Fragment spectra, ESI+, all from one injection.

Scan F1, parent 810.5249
strong (>30%): 794.531 810.525 [C42H78NNaO10P+ precursor]
medium (5-30%): 627.458 735.456 [C39H69NaO9P+ (C3H9NO lost)] 751.451 [C39H69NaO10P+ (C3H9N lost)]
weak (<5%): 184.073 611.463
ID: Tentative composition C42H78NNaO10P+. Another ion of the same compound would help confirm this. Estimated probability 0.67. Eluted at 3.9 min.

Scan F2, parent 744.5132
strong (>30%): 401.341 [C27H45O2+] 744.515 [C40H75NO9P+ precursor]
medium (5-30%): 184.072
weak (<5%): 383.330 [C27H43O+]
ID: C40H75NO9P+; most likely C40H74NO9P as [M+H]+. No structure assigned. Estimated probability 0.74. Eluted at 3.8 min.

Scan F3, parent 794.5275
strong (>30%): 794.530 [C42H78NNaO9P+ precursor]
medium (5-30%): 184.072 310.309 [C20H40NO+] 319.298 336.324 478.386 611.461 735.457 [C39H69NaO9P+ (C3H9N lost)]
weak (<5%): 301.290 [C22H37+] 776.514 776.544
ID: C42H78NNaO9P+; most likely C42H78NO9P as [M+Na]+. No structure assigned. Class: Glycerophospholipids. Estimated probability 0.81. Eluted at 3.9 min.

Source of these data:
Species: Homo sapiens
Sample metadata: material: plasma
Title: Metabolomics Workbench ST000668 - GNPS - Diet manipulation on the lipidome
